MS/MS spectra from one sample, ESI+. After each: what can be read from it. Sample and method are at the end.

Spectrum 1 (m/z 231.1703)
{"peak_list": {"72.081": [0.044, "C4H10N+ loss of C7H13NO3"],"84.081": [0.101, "C5H10N+ loss of C6H13NO3"],"86.097": [0.133, "C5H12N+ loss of C6H11NO3"],"112.076": [0.068, "C6H10NO+ loss of C5H13NO2"],"112.113": [0.084, "C7H14N+ loss of C4H9NO3"],"114.092": [0.256, "C6H12NO+ loss of C5H11NO2"],"128.082": 0.223,"128.107": [0.139, "C7H14NO+ loss of C4H9NO2"],"143.118": [0.531, "C7H15N2O+ loss of C4H8O2"],"159.090": 0.049,"171.149": [1.000, "C9H19N2O+ loss of C2H4O2"],"172.097": [0.332, "C8H14NO3+ loss of C3H9N"],"172.133": [0.041, "C9H18NO2+ loss of C2H5NO"],"231.170": [0.623, "C11H23N2O3+ (precursor)"]}}
Interpretation: C11H23N2O3+; most likely C11H22N2O3 as [M+H]+. No structure assigned. tR 4.0 min.

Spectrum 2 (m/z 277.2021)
{"peak_list": {"72.081": [0.295, "C4H10N+"],"84.081": [0.051, "C5H10N+ loss of C10H15N3O"],"189.102": [1.000, "C11H13N2O+ loss of C4H12N2"],"206.129": [0.117, "C11H16N3O+ loss of C4H9N"],"260.176": [0.177, "C15H22N3O+ loss of NH3"],"277.203": [0.373, "C15H25N4O+ (precursor)"]}}
Interpretation: C15H25N4O+; most likely C15H24N4O as [M+H]+. No structure assigned. tR 4.1 min.

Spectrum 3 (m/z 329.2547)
{"peak_list": {"72.082": [0.039, "C4H10N+"],"86.097": [0.070, "C5H12N+"],"98.984": 0.062,"100.076": [0.495, "C5H10NO+"],"114.092": [0.070, "C6H12NO+"],"138.055": [0.077, "C7H8NO2+ loss of C9H25N3O"],"157.134": [0.048, "C8H17N2O+ loss of C8H16N2O2"],"188.176": [0.057, "C9H22N3O+ loss of C7H11NO2"],"199.144": [0.891, "C10H19N2O2+ loss of C6H14N2O"],"230.187": [0.052, "C11H24N3O2+ loss of C5H9NO"],"297.193": 0.094,"311.245": [0.047, "C16H31N4O2+ loss of H2O"],"312.228": 0.083,"329.255": [1.000, "C16H33N4O3+ (precursor)"]}}
Interpretation: C16H33N4O3+; most likely C16H32N4O3 as [M+H]+. No structure assigned. tR 4.1 min.

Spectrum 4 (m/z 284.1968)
{"peak_list": {"70.066": [0.081, "C4H8N+"],"72.081": [0.077, "C4H10N+"],"84.081": [0.103, "C5H10N+"],"86.097": [0.156, "C5H12N+ loss of C9H14N2O3"],"100.076": [0.088, "C5H10NO+ loss of C9H16N2O2"],"114.092": [0.122, "C6H12NO+ loss of C8H14N2O2"],"125.071": [0.127, "C6H9N2O+ loss of C8H17NO2"],"165.139": [0.410, "C10H17N2+ loss of C4H9NO3"],"184.181": [0.116, "C10H22N3+ loss of C4H4O3"],"209.129": [0.550, "C11H17N2O2+ loss of C3H9NO"],"234.197": 0.192,"252.207": 0.269,"266.186": 0.415,"284.197": [1.000, "C14H26N3O3+ (precursor)"]}}
Interpretation: Best ion formula, uncertain: C14H26N3O3+. tR 3.9 min.

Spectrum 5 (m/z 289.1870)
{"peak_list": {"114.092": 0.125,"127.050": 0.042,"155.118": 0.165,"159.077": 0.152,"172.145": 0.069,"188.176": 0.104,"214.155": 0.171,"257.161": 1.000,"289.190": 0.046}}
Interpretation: C12H25N4O4+; most likely C12H24N4O4 as [M+H]+. No structure assigned. tR 4.1 min.

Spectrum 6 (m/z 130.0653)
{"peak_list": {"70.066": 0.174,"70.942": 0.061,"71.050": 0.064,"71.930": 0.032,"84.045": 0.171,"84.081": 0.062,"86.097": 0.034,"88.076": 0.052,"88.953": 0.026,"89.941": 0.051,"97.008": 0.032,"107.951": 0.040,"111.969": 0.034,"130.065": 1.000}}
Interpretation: Best ion formula, uncertain: C9H8N+. tR 4.0 min.

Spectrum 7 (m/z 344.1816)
{"peak_list": {"70.066": [1.000, "C4H8N+"],"183.113": [0.062, "C9H15N2O2+ loss of C6H11NO4"],"199.108": [0.431, "C9H15N2O3+ loss of C6H11NO3"],"227.103": [0.173, "C10H15N2O4+ loss of C5H11NO2"],"229.118": [0.194, "C10H17N2O4+ loss of C5H9NO2"]}}
Interpretation: Likely Pro-Glu-Val, CC(C)C(NC(=O)C(CCC(=O)O)NC(=O)C1CCCN1)C(=O)O or a close isomer (C15H25N3O6, [M+H]+). Class: Carboxylic acids and derivatives. tR 4.1 min.
Chance of each structure for C15H25N3O6 [M+H]+: 77% Pro-Glu-Val, CC(C)C(NC(=O)C(CCC(=O)O)NC(=O)C1CCCN1)C(=O)O; 23% not listed

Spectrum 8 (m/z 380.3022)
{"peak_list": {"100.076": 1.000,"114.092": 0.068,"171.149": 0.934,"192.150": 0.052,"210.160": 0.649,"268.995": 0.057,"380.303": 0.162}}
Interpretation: Fragments with one fitting formula: 114.092 C6H12NO+, 100.076 C5H10NO+. No confident formula. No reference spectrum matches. tR 4.1 min.

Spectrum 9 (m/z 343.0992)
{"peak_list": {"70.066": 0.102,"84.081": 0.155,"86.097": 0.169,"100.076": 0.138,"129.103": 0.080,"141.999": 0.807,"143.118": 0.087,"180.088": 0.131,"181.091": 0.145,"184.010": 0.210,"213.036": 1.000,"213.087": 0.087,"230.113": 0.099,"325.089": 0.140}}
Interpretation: Fragments with one fitting formula: 129.103 C6H13N2O+, 100.076 C5H10NO+, 86.097 C5H12N+, 84.081 C5H10N+, 70.066 C4H8N+. Often a marker: 86.097 (leucine or isoleucine immonium), 84.081 (lysine or pipecolate immonium); isomers are possible. No confident formula. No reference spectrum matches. tR 4.2 min.

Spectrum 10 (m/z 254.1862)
{"peak_list": {"72.081": [0.186, "C4H10N+ loss of C9H14N2O2"],"81.045": [0.439, "C4H5N2+ loss of C9H19NO2"],"84.081": [0.155, "C5H10N+ loss of C8H14N2O2"],"86.097": [0.326, "C5H12N+ loss of C8H12N2O2"],"100.076": [0.084, "C5H10NO+ loss of C8H14N2O"],"114.092": [0.261, "C6H12NO+ loss of C7H12N2O"],"122.072": [0.912, "C6H8N3+ loss of C7H16O2"],"141.102": [0.264, "C7H13N2O+ loss of C6H11NO"],"151.123": [0.112, "C9H15N2+ loss of C4H9NO2"],"166.134": [0.106, "C9H16N3+ loss of C4H8O2"],"195.113": [0.323, "C10H15N2O2+ loss of C3H9N"],"212.140": [0.135, "C10H18N3O2+ loss of C3H6"],"222.197": 0.079,"254.186": [1.000, "C13H24N3O2+ (precursor)"]}}
Interpretation: Best ion formula, uncertain: C13H24N3O2+. A better scan would help confirm this. tR 4.1 min.

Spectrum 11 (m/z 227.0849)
{"peak_list": {"70.066": [0.225, "C4H8N+ loss of C6H7NO2S"],"115.022": [0.040, "C5H7OS+ loss of C5H8N2O"],"125.071": [1.000, "C6H9N2O+ loss of C4H6OS"],"153.066": [0.133, "C7H9N2O2+ loss of C3H6S"],"181.097": [0.065, "C9H13N2O2+ loss of CH2S"],"182.064": [0.122, "C9H12NOS+ loss of CH3NO"],"199.090": [0.128, "C9H15N2OS+ loss of CO"],"209.092": 0.054,"209.141": 0.044,"227.085": [0.299, "C10H15N2O2S+ (precursor)"]}}
Interpretation: Best ion formula, uncertain: C10H15N2O2S+. tR 4.0 min.

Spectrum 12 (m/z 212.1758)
{"peak_list": {"72.081": [0.032, "C4H10N+ loss of C7H12N2O"],"74.061": [0.024, "C3H8NO+ loss of C8H14N2"],"85.077": [0.097, "C4H9N2+ loss of C7H13NO"],"86.097": [0.110, "C5H12N+ loss of C6H10N2O"],"99.092": [0.024, "C5H11N2+ loss of C6H11NO"],"100.040": 0.195,"100.076": [0.026, "C5H10NO+ loss of C6H12N2"],"103.055": [0.057, "C8H7+ loss of C3H15N3O"],"107.050": [0.036, "C7H7O+ loss of C4H15N3"],"128.107": [0.066, "C7H14NO+ loss of C4H8N2"],"131.049": 0.043,"180.113": 0.087,"198.160": [0.023, "C10H20N3O+ loss of CH2"],"212.176": [1.000, "C11H22N3O+ (precursor)"]}}
Interpretation: The ion is C11H22N3O+. Another ion of the same compound would help confirm this. tR 4.0 min.

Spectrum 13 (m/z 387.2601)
{"peak_list": {"70.066": [1.000, "C4H8N+"],"72.082": [0.114, "C4H10N+"],"99.045": [0.105, "C5H7O2+"],"112.076": [0.868, "C6H10NO+"],"114.092": [0.245, "C6H12NO+"],"116.071": [0.169, "C5H10NO2+"],"143.118": [0.196, "C7H15N2O+"],"157.134": [0.637, "C8H17N2O+"],"188.092": [0.250, "C8H14NO4+ loss of C10H21N3O"],"200.177": [0.115, "C10H22N3O+ loss of C8H13NO4"],"233.150": [0.112, "C10H21N2O4+ loss of C8H14N2O"],"240.172": [0.133, "C12H22N3O2+ loss of C6H13NO3"],"243.134": 0.920,"387.262": [0.672, "C18H35N4O5+ (precursor)"]}}
Interpretation: Best ion formula, uncertain: C18H35N4O5+. tR 4.2 min.

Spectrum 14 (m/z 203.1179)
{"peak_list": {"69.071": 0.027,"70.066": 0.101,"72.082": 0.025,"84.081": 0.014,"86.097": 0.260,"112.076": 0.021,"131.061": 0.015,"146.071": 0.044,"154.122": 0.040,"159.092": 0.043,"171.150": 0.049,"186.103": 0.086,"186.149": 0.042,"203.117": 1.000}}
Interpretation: Fragments with one fitting formula: 131.061 C8H7N2+, 86.097 C5H12N+, 84.081 C5H10N+, 72.082 C4H10N+, 70.066 C4H8N+, 69.071 C5H9+. Often a marker: 86.097 (leucine or isoleucine immonium), 70.066 (proline immonium); isomers are possible. No confident formula. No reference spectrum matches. tR 3.9 min.

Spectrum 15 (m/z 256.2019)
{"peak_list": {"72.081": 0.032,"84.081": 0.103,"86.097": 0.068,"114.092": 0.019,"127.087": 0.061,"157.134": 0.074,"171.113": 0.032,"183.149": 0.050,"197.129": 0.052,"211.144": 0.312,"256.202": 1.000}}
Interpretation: Losses from the precursor: C2H7N to 211.144, C3H9N to 197.129. Fragments with one fitting formula: 157.134 C8H17N2O+, 127.087 C6H11N2O+, 114.092 C6H12NO+, 86.097 C5H12N+, 84.081 C5H10N+, 72.081 C4H10N+. Often a marker: 86.097 (leucine or isoleucine immonium), 84.081 (lysine or pipecolate immonium); isomers are possible. No confident formula. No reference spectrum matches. tR 4.1 min.

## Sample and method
Source: Caenorhabditis elegans
Acquired on: Q Exactive HF
This injection: genotype: glo-1 null mutant; material: spent medium (exo-metabolome); method: MS2 acquisition: top5
Data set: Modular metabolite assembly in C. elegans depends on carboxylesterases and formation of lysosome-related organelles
